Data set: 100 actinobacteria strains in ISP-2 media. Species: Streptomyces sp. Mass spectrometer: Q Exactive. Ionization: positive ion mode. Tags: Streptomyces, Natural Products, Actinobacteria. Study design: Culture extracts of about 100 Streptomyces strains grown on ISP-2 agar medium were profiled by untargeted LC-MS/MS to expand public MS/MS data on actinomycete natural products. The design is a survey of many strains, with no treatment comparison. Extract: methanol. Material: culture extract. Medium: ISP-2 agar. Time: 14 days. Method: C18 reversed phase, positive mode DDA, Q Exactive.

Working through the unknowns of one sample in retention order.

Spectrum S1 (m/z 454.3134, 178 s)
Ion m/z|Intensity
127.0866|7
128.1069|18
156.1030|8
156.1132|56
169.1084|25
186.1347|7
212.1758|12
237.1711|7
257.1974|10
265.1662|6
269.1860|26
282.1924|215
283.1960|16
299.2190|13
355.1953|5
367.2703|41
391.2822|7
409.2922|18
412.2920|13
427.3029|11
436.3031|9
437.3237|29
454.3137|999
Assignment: No confident formula. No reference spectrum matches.

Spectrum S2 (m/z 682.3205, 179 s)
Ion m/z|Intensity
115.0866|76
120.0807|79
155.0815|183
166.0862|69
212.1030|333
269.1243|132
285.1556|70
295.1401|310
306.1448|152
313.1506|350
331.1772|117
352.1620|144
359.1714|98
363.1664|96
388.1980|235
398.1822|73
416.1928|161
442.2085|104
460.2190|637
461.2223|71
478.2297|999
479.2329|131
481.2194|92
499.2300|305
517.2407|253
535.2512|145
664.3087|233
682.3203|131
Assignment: Tentative composition C33H44N7O9+.
Fragment ions: 115.0866 = C5H11N2O+; 120.0807 = C8H10N+; 155.0815 = C7H11N2O2+; 166.0862 = C9H12NO2+; 212.1030 = C9H14N3O3+; 331.1772 = C17H23N4O3+; 460.2190 = C22H30N5O6+; 478.2297 = C22H32N5O7+; 535.2512 = C24H35N6O8+; 664.3087 = C33H42N7O8+ loss of H2O; 682.3203 = precursor

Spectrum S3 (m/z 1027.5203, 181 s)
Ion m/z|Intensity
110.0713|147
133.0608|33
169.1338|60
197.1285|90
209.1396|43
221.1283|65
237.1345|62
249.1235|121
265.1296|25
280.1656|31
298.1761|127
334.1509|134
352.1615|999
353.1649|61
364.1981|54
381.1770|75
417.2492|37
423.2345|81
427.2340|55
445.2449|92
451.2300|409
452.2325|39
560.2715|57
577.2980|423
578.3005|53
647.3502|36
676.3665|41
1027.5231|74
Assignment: Tentative composition C47H71N12O14+.
Fragment ions: 110.0713 = C5H8N3+; 169.1338 = C9H17N2O+; 197.1285 = C10H17N2O2+; 209.1396 = C10H17N4O+; 221.1283 = C12H17N2O2+; 249.1235 = C13H17N2O3+; 1027.5231 = precursor
Possible structures for C47H70N12O14 [M+H]+ (probability): CC(C)C(NC(=O)C(CO)NC(=O)C(Cc1ccccc1)NC(=O)C1CCCN1C(=O)C(NC(=O)C(CCC(N)=O)NC(=O)C(CC(=O)O)NC(=O)C(NC(=O)C(N)Cc1cnc[nH]1)C(C)C)C(C)C)C(=O)O (10%); other (90%)

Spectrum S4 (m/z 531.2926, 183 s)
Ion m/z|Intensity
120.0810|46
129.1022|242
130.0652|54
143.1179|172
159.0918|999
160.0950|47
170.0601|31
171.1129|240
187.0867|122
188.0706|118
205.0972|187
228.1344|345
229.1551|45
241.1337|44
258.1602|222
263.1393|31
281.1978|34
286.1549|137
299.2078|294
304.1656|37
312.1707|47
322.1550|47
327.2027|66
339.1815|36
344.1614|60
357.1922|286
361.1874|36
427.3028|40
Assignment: C26H39N6O6+; most likely C26H38N6O6 as [M+H]+. No structure assigned.
Fragment ions: 120.0810 = C8H10N+; 129.1022 = C6H13N2O+; 130.0652 = C9H8N+; 143.1179 = C7H15N2O+; 159.0918 = C10H11N2+; 171.1129 = C8H15N2O2+; 187.0867 = C11H11N2O+; 188.0706 = C11H10NO2+; 205.0972 = C11H13N2O2+; 228.1344 = C10H18N3O3+; 229.1551 = C11H21N2O3+; 241.1337 = C15H17N2O+; 258.1602 = C15H20N3O+; 286.1549 = C16H20N3O2+; 299.2078 = C14H27N4O3+; 312.1707 = C18H22N3O2+; 322.1550 = C19H20N3O2+; 327.2027 = C15H27N4O4+; 344.1614 = C18H22N3O4+; 357.1922 = C19H25N4O3+

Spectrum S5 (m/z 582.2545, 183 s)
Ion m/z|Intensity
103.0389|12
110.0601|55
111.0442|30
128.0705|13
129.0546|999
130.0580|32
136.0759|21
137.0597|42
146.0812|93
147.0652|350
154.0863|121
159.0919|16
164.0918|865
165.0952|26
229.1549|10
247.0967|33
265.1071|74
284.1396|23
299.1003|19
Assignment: Tentative composition C28H40NO12+.
Fragment ions: 129.0546 = C6H9O3+; 137.0597 = C8H9O2+; 147.0652 = C6H11O4+; 154.0863 = C8H12NO2+; 164.0918 = C6H14NO4+; 265.1071 = C14H17O5+

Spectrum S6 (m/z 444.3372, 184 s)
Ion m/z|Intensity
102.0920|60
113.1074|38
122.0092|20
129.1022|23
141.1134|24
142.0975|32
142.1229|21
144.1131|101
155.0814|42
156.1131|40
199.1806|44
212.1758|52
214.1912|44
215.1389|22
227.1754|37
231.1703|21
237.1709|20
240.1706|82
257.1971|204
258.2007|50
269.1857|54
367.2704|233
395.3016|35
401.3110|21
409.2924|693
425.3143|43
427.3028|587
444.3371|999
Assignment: Small ions: 156.1131 C7H14N3O+, 144.1131 C6H14N3O+, 113.1074 C6H13N2+, 102.0920 C5H12NO+. No confident formula. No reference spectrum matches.

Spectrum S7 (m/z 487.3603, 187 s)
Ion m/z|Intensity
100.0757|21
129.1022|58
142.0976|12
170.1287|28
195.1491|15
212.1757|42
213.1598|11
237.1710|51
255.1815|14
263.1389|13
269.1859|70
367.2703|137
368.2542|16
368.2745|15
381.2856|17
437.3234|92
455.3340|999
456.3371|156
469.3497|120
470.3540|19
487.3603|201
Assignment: Precursor loses H2O to 469.3497, CH4O to 455.3340. No confident formula. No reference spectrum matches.

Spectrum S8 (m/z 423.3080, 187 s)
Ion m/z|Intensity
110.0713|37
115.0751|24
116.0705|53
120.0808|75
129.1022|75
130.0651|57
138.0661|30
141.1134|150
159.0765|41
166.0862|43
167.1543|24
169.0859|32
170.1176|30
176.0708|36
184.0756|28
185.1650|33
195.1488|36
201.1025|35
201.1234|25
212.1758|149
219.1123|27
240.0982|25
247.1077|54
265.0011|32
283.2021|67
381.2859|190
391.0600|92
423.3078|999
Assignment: Tentatively Leupeptin Pr-LL, CCC(=O)NC(CC(C)C)C(=O)NC(CC(C)C)C(=O)NC(C=O)CCCNC(=N)N or a related isomer (C21H40N6O4, [M+H-H2O]+). This ion alone may not settle the call.
Fragment ions: 110.0713 = C5H8N3+; 115.0751 = C6H11O2+; 116.0705 = C5H10NO2+; 120.0808 = C8H10N+; 129.1022 = C6H13N2O+; 130.0651 = C9H8N+; 138.0661 = C6H8N3O+; 141.1134 = C6H13N4+; 159.0765 = C6H11N2O3+; 166.0862 = C9H12NO2+; 167.1543 = C10H19N2+; 169.0859 = C9H13O3+; 170.1176 = C9H16NO2+; 176.0708 = C10H10NO2+; 184.0756 = C12H10NO+; 185.1650 = C10H21N2O+; 195.1488 = C11H19N2O+; 201.1025 = C12H13N2O+; 201.1234 = C9H17N2O3+; 212.1758 = C11H22N3O+; 219.1123 = C12H15N2O2+; 283.2021 = C15H27N2O3+; 381.2859 = C20H37N4O3+ loss of CH2N2; 423.3078 = precursor

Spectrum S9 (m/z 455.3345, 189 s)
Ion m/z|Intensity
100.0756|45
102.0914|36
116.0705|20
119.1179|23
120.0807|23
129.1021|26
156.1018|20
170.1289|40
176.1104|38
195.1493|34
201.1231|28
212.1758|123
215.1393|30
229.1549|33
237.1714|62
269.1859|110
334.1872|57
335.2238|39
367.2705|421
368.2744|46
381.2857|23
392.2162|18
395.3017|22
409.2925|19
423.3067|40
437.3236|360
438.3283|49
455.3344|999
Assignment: Precursor loses H2O to 437.3236. Small ions: 120.0807 C8H10N+, 119.1179 C5H15N2O+, 102.0914 C5H12NO+. Formula candidates: C22H43N6O4+ 0.22. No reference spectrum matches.

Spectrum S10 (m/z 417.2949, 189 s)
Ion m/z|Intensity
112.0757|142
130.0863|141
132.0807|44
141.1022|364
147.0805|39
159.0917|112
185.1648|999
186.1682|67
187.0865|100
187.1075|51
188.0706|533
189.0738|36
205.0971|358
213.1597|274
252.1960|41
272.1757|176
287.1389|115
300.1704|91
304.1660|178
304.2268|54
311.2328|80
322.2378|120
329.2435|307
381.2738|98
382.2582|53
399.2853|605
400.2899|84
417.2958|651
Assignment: Precursor loses H2O to 399.2853. Small ions: 159.0917 C10H11N2+, 130.0863 C6H12NO2+. No confident formula. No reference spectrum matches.

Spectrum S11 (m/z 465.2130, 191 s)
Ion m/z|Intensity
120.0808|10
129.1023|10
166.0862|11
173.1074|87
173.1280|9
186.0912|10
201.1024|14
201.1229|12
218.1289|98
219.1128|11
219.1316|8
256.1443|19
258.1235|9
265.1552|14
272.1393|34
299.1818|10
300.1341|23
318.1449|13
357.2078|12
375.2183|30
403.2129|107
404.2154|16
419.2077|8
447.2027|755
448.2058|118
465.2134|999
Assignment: C25H29N4O5+; most likely C25H28N4O5 as [M+H]+. No structure assigned.
Fragment ions: 173.1074 = C11H13N2+; 218.1289 = C12H16N3O+; 272.1393 = C15H18N3O2+; 375.2183 = C23H27N4O+ loss of C2H2O4; 403.2129 = C24H27N4O2+ loss of CH2O3; 447.2027 = C25H27N4O4+ loss of H2O; 465.2134 = precursor

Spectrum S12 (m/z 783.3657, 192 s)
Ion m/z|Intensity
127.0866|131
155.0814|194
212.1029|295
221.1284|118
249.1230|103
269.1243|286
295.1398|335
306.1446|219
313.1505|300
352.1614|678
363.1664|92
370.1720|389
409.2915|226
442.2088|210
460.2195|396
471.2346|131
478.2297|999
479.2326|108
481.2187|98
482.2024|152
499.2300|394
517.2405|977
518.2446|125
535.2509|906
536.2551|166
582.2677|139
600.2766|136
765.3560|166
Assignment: Precursor loses H2O to 765.3560. No confident formula. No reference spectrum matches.

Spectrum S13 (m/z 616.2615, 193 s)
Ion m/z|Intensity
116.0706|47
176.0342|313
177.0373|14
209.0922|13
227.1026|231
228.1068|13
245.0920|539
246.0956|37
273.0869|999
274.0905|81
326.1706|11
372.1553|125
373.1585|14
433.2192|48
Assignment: Tentative composition C27H39N5NaO10+. This ion alone may not settle the call.
Fragment ions: 116.0706 = C5H10NO2+; 176.0342 = C9H6NO3+; 227.1026 = C10H15N2O4+; 245.0920 = C13H13N2O3+; 273.0869 = C14H13N2O4+

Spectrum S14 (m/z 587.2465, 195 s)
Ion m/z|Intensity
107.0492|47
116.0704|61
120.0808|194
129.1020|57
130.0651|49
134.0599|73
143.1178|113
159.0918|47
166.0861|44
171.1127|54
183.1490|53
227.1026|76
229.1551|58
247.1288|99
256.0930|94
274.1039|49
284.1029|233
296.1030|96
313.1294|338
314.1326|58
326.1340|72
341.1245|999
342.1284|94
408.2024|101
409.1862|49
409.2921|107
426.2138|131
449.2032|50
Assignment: Tentative composition C27H35N6O9+.
Fragment ions: 107.0492 = C7H7O+; 116.0704 = C5H10NO2+; 120.0808 = C8H10N+; 129.1020 = C6H13N2O+; 130.0651 = C9H8N+; 134.0599 = C8H8NO+; 143.1178 = C7H15N2O+; 159.0918 = C10H11N2+; 166.0861 = C9H12NO2+; 171.1127 = C8H15N2O2+; 183.1490 = C10H19N2O+; 227.1026 = C10H15N2O4+; 229.1551 = C11H21N2O3+; 247.1288 = C10H19N2O5+; 256.0930 = C10H14N3O5+; 274.1039 = C10H16N3O6+; 284.1029 = C15H14N3O3+; 296.1030 = C16H14N3O3+; 326.1340 = C14H20N3O6+; 449.2032 = C21H29N4O7+

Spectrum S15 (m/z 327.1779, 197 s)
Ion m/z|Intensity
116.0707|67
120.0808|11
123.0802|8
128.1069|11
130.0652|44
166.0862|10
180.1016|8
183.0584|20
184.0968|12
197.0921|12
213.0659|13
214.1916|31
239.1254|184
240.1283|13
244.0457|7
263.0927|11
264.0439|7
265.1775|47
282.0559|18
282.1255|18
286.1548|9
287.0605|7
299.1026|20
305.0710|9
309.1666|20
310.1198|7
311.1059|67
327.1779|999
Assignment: Precursor loses H2O to 309.1666. Small ions: 130.0652 C9H8N+, 120.0808 C8H10N+, 116.0707 C5H10NO2+. No confident formula. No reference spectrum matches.

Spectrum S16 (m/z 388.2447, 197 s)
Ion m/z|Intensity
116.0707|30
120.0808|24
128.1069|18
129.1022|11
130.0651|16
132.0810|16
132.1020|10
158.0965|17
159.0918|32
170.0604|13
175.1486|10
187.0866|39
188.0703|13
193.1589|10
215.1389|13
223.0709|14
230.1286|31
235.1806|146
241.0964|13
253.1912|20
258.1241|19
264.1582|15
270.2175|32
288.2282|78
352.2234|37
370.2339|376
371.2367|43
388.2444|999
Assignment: Precursor loses H2O to 370.2339. Formula candidates: C18H34N3O6+ 0.80. If right, neutral C18H33N3O6, [M+H]+. If C18H34N3O6+: fragments: 370.2339 C18H32N3O5+, 352.2234 C18H30N3O4+, 288.2282 C14H30N3O3+, 270.2175 C14H28N3O2+, 264.1582 C15H22NO3+, 253.1912 C14H25N2O2+, 235.1806 C14H23N2O+, 187.0866 C11H11N2O+, 159.0918 C10H11N2+, 158.0965 C11H12N+, 132.0810 C9H10N+, 130.0651 C9H8N+, 128.1069 C7H14NO+, 120.0808 C8H10N+, 116.0707 C5H10NO2+. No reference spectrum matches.

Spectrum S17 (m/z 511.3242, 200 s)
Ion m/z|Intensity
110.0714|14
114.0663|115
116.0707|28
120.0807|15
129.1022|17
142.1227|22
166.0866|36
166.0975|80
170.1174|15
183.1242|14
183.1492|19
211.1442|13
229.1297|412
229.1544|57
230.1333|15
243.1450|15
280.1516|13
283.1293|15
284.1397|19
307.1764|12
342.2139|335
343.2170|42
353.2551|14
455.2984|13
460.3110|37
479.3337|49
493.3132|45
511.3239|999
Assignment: Precursor loses H2O to 493.3132. Small ions: 116.0707 C5H10NO2+. No confident formula. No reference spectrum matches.

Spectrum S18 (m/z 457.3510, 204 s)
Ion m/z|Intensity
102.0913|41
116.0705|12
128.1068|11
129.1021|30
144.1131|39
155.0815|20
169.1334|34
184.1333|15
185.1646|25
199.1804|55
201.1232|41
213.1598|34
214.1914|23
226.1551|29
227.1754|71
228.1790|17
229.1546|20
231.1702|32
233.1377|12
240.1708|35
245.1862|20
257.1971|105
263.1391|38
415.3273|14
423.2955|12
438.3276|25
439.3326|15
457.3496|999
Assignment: Small ions: 144.1131 C6H14N3O+, 116.0705 C5H10NO2+. Formula candidates: C22H45N6O4+ 0.26. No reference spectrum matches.

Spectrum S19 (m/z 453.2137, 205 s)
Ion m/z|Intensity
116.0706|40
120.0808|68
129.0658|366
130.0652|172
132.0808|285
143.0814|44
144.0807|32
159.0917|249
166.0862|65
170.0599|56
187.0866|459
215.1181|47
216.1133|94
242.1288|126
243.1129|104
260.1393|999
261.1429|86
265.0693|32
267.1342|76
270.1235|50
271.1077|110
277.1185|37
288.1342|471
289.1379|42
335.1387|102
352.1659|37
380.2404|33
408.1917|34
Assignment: Tentatively CC(O)C(N)C(=O)NC(Cc1c[nH]c2ccccc12)C(=O)NC(Cc1ccccc1)C(=O)O or a related isomer (C24H28N4O5, [M+H]+). Class: Polypeptides.
Fragment ions: 116.0706 = C5H10NO2+; 120.0808 = C8H10N+; 129.0658 = C5H9N2O2+; 130.0652 = C9H8N+; 132.0808 = C9H10N+; 143.0814 = C6H11N2O2+; 159.0917 = C10H11N2+; 166.0862 = C9H12NO2+; 170.0599 = C11H8NO+; 187.0866 = C11H11N2O+; 215.1181 = C13H15N2O+; 216.1133 = C12H14N3O+; 242.1288 = C14H16N3O+; 243.1129 = C14H15N2O2+; 260.1393 = C14H18N3O2+; 267.1342 = C13H19N2O4+; 270.1235 = C15H16N3O2+; 271.1077 = C15H15N2O3+; 288.1342 = C15H18N3O3+; 335.1387 = C20H19N2O3+
Possible structures for C24H28N4O5 [M+H]+ (probability): CC(O)C(N)C(=O)NC(Cc1c[nH]c2ccccc12)C(=O)NC(Cc1ccccc1)C(=O)O (37%); other (63%)
